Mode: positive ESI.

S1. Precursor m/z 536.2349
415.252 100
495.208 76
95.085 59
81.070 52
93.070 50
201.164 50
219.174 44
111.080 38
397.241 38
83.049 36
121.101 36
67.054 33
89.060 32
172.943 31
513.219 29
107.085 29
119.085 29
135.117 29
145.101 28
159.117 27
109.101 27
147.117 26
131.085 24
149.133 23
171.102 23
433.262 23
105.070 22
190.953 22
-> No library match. No confident formula. Small ions: 171.102 C9H15O3+, 159.117 C12H15+, 149.133 C11H17+, 147.117 C11H15+, 145.101 C11H13+, 135.117 C10H15+, 131.085 C10H11+, 121.101 C9H13+, 119.085 C9H11+, 111.080 C7H11O+, 109.101 C8H13+, 107.085 C8H11+, 105.070 C8H9+, 95.085 C7H11+, 93.070 C7H9+, 89.060 C4H9O2+, 83.049 C5H7O+, 81.070 C6H9+, 67.054 C5H7+. Commonly read as 89.060 (polyethylene glycol unit), though other structures fit. Retention 5.1 min.

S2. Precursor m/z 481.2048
481.204 100 C22H34NaO10+ (precursor)
421.177 38
159.117 36 C12H15+
95.085 25 C7H11+
81.070 24 C6H9+
301.141 22 C16H22NaO4+
93.070 21 C7H9+
119.086 21 C9H11+
361.161 21 C18H26NaO6+
241.119 20 C14H18NaO2+
131.085 20 C10H11+
89.060 18 C4H9O2+
105.070 17 C8H9+
151.076 16 C9H11O2+
147.117 14 C11H15+
67.054 14 C5H7+
219.138 14 C14H19O2+
133.101 13
173.132 13 C13H17+
145.101 13 C11H13+
85.028 12 C4H5O2+
107.086 12 C8H11+
174.985 12 C3H4NaO7+
91.054 11 C7H7+
201.127 11 C14H17O+
157.101 11 C12H13+
109.101 11 C8H13+
117.070 10 C9H9+
-> Ion C22H34NaO10+, likely [M+Na]+ of C22H34O10; structure open. Retention 5.1 min.

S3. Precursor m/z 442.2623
56.965 100
81.070 94 C6H9+
354.170 86
95.085 84 C7H11+
93.070 76 C7H9+
67.054 72 C5H7+
105.070 69 C8H9+
91.054 58 C7H7+
355.164 58
372.181 54
303.231 53 C20H31O2+
119.085 51 C9H11+
88.039 50 C3H6NO2+
424.252 44 C23H38NO4S+ (H2O lost)
131.085 43 C10H11+
109.101 41 C8H13+
373.176 40
79.054 34 C6H7+
175.148 34 C13H19+
353.167 34
107.085 32 C8H11+
260.094 32 C11H18NO4S+
183.117 32 C14H15+
133.101 31
145.101 30 C11H13+
69.070 29 C5H9+
121.101 27 C9H13+
122.027 26 C3H8NO2S+
-> Ion C23H40NO5S+, likely [M+H]+ of C23H39NO5S; structure open. Retention 5.1 min.

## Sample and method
Organism: Homo sapiens
Mass spectrometer: Q Exactive
Study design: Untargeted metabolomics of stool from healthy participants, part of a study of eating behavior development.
Extract: ethanol-water (9:1)
Method: C18 RP-UHPLC, Q Exactive, positive mode
Material: stool
Clinical group: healthy
Study: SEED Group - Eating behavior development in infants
Tags: Metabolomics
